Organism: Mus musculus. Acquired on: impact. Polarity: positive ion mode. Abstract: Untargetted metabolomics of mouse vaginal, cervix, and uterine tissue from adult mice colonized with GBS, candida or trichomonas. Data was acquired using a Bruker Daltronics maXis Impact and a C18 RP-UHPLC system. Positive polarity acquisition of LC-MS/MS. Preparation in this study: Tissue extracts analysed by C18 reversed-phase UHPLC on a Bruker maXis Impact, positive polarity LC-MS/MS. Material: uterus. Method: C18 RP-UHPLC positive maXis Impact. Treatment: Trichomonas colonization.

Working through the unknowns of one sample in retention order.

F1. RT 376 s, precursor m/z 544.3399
(86.0974, 43) [C5H12N+]
(104.1077, 262) [C5H14NO+]
(125.0002, 49) [C2H6O4P+]
(184.0739, 999) [C5H15NO4P+]
(185.0770, 40)
(258.1143, 31)
(361.2741, 33)
(483.2510, 169)
(484.2536, 43)
(485.2015, 45)
(505.2322, 74)
(526.3250, 32)
(542.3190, 37)
(544.3404, 205) [C28H51NO7P+ precursor]
Annotation: Probably LPC 20:4, C28H50NO7P, as [M+H]+. Estimated probability 0.72.

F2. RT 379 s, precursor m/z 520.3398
(86.0975, 60) [C5H12N+]
(104.1078, 228) [C5H14NO+]
(146.9823, 527)
(184.0740, 999) [C5H15NO4P+]
(185.0773, 51)
(313.2738, 460) [C19H37O3+]
(314.2785, 85)
(337.2722, 63)
(339.2912, 123) [C21H39O3+]
(459.2505, 305)
(460.2512, 103)
(502.3326, 51) [C26H49NO6P+ loss of H2O]
(518.3265, 139)
(520.3418, 156) [C26H51NO7P+ precursor]
Annotation: Tentatively the lipid LPC 18:2 (C26H50NO7P, [M+H]+). Estimated probability 0.53.

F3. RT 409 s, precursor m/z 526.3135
(85.1016, 42) [C6H13+]
(88.0390, 32)
(95.0844, 36)
(104.1070, 49) [C5H14NO+]
(173.0208, 51) [C3H10O6P+]
(184.0741, 158) [C5H15NO4P+]
(267.2672, 45)
(285.2807, 61) [C18H37O2+]
(339.2915, 89) [C21H39O3+]
(340.2912, 49)
(341.3059, 999) [C21H41O3+]
(342.3093, 320)
(354.2959, 34)
(471.2852, 82)
Annotation: Tentatively the lipid LPS 18:0 (C24H48NO9P, [M+H]+). Estimated probability 0.59.

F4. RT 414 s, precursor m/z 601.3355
(95.0867, 18)
(98.9840, 39)
(155.0112, 144) [C3H8O5P+]
(173.0204, 38)
(184.0760, 16)
(261.0372, 42) [C6H14O9P+]
(317.0613, 18)
(335.0731, 41) [C9H20O11P+]
(341.3061, 999) [C21H41O3+]
(342.3095, 237)
(343.3104, 26)
(477.2197, 16)
(495.2422, 15)
(599.3933, 29)
Annotation: Probably LPI 18:0, C27H53O12P, as [M+H]+. Estimated probability 0.78.

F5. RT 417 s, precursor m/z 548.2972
(120.9664, 128)
(146.9826, 337) [C2H5NaO4P+]
(184.0763, 91) [C12H10NO+]
(195.0044, 136) [C3H9NaO6P+]
(207.9995, 322) [C3H8NNaO6P+]
(341.3057, 746) [C21H41O3+]
(342.3099, 202)
(443.2521, 203)
(461.2645, 999) [C21H43NaO7P+ loss of C3H5NO2]
(462.2710, 193)
(487.2806, 227) [C23H45NaO7P+ loss of CH3NO2]
(488.2814, 71)
(546.3556, 121)
(548.2975, 365) [C24H48NNaO9P+ precursor]
Annotation: Tentatively the lipid LPS 18:0 (C24H48NO9P, [M+Na]+). Estimated probability 0.59.

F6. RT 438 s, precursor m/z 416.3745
(88.0759, 48) [C4H10NO+]
(114.0926, 65) [C6H12NO+]
(132.1023, 876) [C6H14NO2+]
(133.1053, 60)
(150.1132, 88) [C6H16NO3+]
(184.0762, 15)
(297.2441, 15)
(311.2953, 999) [C20H39O2+]
(312.2977, 179)
(313.2984, 18)
(355.2183, 15)
(416.3757, 385) [C24H50NO4+ precursor]
Annotation: [M+H]+ of C24H49NO4; a weak lead is CCCCCCCCCCCCCCCCCC(=O)OCCN(CCO)CCO or something close to it. Class: Fatty Acyls. Estimated probability 0.63.
Ranked candidates for C24H49NO4 [M+H]+: CCCCCCCCCCCCCCCCCC(=O)OCCN(CCO)CCO: 0.63; none of these: 0.37

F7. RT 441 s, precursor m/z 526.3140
(88.0405, 53) [C3H6NO2+]
(98.9828, 76)
(104.1080, 106) [C5H14NO+]
(155.0115, 187) [C3H8O5P+]
(173.0202, 146)
(184.0746, 396) [C5H15NO4P+]
(311.2931, 93)
(312.3008, 49)
(341.3064, 999) [C21H41O3+]
(342.3087, 155)
(354.3006, 124) [C21H40NO3+]
(523.3231, 52)
(524.3349, 56)
(524.3670, 54)
Annotation: Tentatively the lipid LPS 18:0 (C24H48NO9P, [M+H]+). Estimated probability 0.56.

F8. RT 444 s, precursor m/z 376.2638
(86.0602, 319) [C4H8NO+]
(117.0697, 397) [C9H9+]
(119.0863, 687) [C9H11+]
(128.0634, 81)
(129.0693, 159)
(131.0857, 451) [C10H11+]
(143.0867, 147) [C11H11+]
(145.1015, 422) [C11H13+]
(157.1021, 251) [C12H13+]
(159.1180, 999) [C12H15+]
(171.1170, 115) [C13H15+]
(185.1333, 436) [C14H17+]
(249.1655, 237) [C19H21+]
(376.2650, 322) [C26H34NO+ precursor]
Annotation: Likely formula C26H33NO ([M+H]+, ion C26H34NO+). Estimated probability 0.86.

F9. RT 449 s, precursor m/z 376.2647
(86.0610, 195) [C4H8NO+]
(91.0542, 30)
(117.0709, 223) [C9H9+]
(119.0861, 733) [C9H11+]
(120.0890, 36)
(131.0864, 183) [C10H11+]
(145.1019, 999) [C11H13+]
(146.1047, 97)
(157.1015, 58) [C12H13+]
(159.1179, 485) [C12H15+]
(160.1212, 88)
(185.1346, 54)
(230.1559, 35)
(376.2639, 87) [C26H34NO+ precursor]
Annotation: Likely formula C26H33NO ([M+H]+, ion C26H34NO+). Estimated probability 0.88.

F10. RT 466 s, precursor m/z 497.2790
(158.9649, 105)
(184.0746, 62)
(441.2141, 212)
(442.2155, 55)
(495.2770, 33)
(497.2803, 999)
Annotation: Tentative composition C24H41N4O5S+. A better scan would help confirm this.

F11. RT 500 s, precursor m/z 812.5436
(86.0971, 27)
(125.0009, 14)
(146.9821, 54) [C2H5NaO4P+]
(184.0741, 999)
(185.0781, 59)
(207.9998, 22)
(627.5343, 21)
(629.4751, 167)
(630.4772, 77)
(631.4780, 16)
(753.4695, 131) [C39H71NaO10P+ loss of C3H9N]
(754.4696, 48) [C38H70NNaO10P+ loss of C4H10]
(810.6002, 22)
(812.5427, 152) [C42H80NNaO10P+ precursor]
Annotation: Tentative composition C42H80NNaO10P+. Class: Glycerophospholipids. Estimated probability 0.62.

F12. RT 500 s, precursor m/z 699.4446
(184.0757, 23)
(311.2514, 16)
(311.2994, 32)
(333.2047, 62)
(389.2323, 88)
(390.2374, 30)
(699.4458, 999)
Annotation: Candidate ion formulas, none certain: C43H57F2N4O2+ 0.16. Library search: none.

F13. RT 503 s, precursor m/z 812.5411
(86.0967, 33)
(146.9820, 39)
(184.0739, 999)
(185.0764, 53)
(207.9964, 20)
(629.4753, 273)
(630.4760, 110)
(631.4825, 26)
(753.4678, 194) [C39H71NaO10P+ loss of C3H9N]
(754.4719, 108)
(755.4717, 30)
(809.5299, 20)
(810.0276, 21)
(812.5409, 192) [C42H80NNaO10P+ precursor]
Annotation: Tentative composition C42H80NNaO10P+. Class: Glycerophospholipids. Estimated probability 0.62.

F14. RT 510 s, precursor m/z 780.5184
(146.9825, 59)
(184.0736, 390) [C5H15NO4P+]
(185.0773, 26)
(595.4294, 20)
(597.4454, 28) [C38H62O3P+]
(599.4728, 28)
(621.4875, 20)
(667.4149, 27) [C40H60O6P+]
(721.4399, 48)
(723.4667, 34)
(764.5297, 23)
(778.4883, 45)
(780.5248, 999) [C43H75NO9P+ precursor]
Annotation: Tentative composition C43H75NO9P+.

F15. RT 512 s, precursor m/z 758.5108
(117.0888, 19)
(184.0742, 884) [C5H15NO4P+]
(185.0773, 48)
(341.3049, 27)
(375.2513, 19)
(597.4963, 30)
(689.4986, 71)
(740.5200, 35)
(755.5098, 28)
(756.4828, 22)
(758.5106, 999) [C44H73NO7P+ precursor]
Annotation: Probably PC 36:7, C44H74NO8P, as [M+H-H2O]+. A better scan would help confirm this. Estimated probability 0.75.

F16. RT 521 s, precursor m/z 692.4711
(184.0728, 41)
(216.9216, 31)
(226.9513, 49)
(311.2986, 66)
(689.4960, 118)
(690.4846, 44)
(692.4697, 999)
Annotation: Tentative composition C39H67NO7P+. A better scan would help confirm this.

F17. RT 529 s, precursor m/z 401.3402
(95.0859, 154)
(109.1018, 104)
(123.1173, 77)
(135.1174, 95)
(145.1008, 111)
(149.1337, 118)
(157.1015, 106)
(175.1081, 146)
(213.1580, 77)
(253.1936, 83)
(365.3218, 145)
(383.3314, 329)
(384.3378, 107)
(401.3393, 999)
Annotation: Neutral losses: H2O to 383.3314. Low-mass fragments fit 157.1015 C12H13+, 149.1337 C11H17+, 135.1174 C10H15+, 123.1173 C9H15+, 109.1018 C8H13+, 95.0859 C7H11+. No formula scored well. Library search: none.

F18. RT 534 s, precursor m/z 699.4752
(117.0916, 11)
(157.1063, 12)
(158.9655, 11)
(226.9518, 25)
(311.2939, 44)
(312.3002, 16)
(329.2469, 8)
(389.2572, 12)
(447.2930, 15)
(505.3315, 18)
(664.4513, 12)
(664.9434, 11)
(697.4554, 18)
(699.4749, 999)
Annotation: Tentative composition C37H68N2O8P+. A better scan would help confirm this.

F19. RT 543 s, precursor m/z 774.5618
(86.0974, 15)
(125.0004, 17)
(158.9644, 13)
(184.0732, 999) [C5H15NO4P+]
(185.0769, 63)
(226.9508, 31)
(293.2146, 13)
(617.5101, 25)
(633.5023, 38)
(756.5484, 115)
(757.5541, 57)
(771.4915, 48)
(772.5240, 265)
(773.0250, 303)
Annotation: Likely formula C42H80NO9P ([M+H]+, ion C42H81NO9P+). Class: Glycerophospholipids. A better scan would help confirm this. Estimated probability 0.89.

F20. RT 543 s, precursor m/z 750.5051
(184.0736, 326) [C5H15NO4P+]
(185.0742, 64)
(226.9503, 37)
(339.2925, 26) [C21H39O3+]
(361.2731, 31) [C23H37O3+]
(609.4818, 37)
(613.4825, 27)
(708.8032, 25)
(747.1377, 43)
(747.4838, 25)
(748.4707, 38)
(750.5082, 999) [C42H73NO8P+ precursor]
Annotation: Tentative composition C42H73NO8P+. A better scan would help confirm this. Estimated probability 0.65.

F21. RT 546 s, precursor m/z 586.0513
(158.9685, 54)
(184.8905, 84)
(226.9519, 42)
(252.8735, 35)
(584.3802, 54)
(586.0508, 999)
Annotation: Likely inorganic or metal-containing ion. Estimated probability 0.65.

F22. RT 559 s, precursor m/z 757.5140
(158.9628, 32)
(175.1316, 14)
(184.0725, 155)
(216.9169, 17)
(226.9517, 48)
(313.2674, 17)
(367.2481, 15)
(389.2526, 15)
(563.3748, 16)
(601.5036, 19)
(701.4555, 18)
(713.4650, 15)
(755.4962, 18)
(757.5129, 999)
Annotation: Tentative composition C40H74N2O9P+. A better scan would help confirm this.

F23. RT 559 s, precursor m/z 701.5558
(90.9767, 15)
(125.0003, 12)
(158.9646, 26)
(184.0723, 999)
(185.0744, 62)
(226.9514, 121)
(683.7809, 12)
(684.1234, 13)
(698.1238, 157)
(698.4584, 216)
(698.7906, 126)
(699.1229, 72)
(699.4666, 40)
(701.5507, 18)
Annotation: Tentative composition C39H78N2O6P+. A better scan would help confirm this.

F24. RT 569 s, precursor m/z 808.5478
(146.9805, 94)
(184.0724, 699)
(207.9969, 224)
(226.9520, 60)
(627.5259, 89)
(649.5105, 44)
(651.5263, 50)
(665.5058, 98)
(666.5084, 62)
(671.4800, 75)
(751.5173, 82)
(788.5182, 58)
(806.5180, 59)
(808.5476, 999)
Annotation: Tentative composition C45H79NO9P+.

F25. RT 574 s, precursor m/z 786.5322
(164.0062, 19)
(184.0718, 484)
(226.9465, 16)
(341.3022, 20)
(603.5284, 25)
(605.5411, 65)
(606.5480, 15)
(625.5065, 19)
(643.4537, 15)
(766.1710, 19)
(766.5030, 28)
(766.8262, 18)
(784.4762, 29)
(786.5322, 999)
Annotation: Tentative composition C42H77NO10P+. A better scan would help confirm this.

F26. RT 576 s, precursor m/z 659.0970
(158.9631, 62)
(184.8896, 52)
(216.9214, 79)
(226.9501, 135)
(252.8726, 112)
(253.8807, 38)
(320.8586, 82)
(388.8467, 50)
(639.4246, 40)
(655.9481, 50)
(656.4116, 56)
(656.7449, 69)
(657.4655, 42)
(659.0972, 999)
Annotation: Likely inorganic or metal-containing ion. Estimated probability 0.80.

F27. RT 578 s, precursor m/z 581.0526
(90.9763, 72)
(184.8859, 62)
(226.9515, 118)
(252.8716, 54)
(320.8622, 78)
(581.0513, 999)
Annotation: Likely inorganic or metal-containing ion. Estimated probability 0.65.

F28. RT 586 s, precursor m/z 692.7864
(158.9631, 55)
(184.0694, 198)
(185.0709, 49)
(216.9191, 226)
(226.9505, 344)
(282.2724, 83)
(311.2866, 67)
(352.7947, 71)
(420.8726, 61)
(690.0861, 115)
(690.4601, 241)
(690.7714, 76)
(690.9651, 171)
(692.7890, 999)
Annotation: Likely inorganic or metal-containing ion. Estimated probability 0.80.

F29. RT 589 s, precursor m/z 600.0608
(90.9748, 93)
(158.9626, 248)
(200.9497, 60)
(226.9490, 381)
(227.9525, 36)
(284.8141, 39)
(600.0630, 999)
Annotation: Likely inorganic or metal-containing ion. A better scan would help confirm this. Estimated probability 0.74.
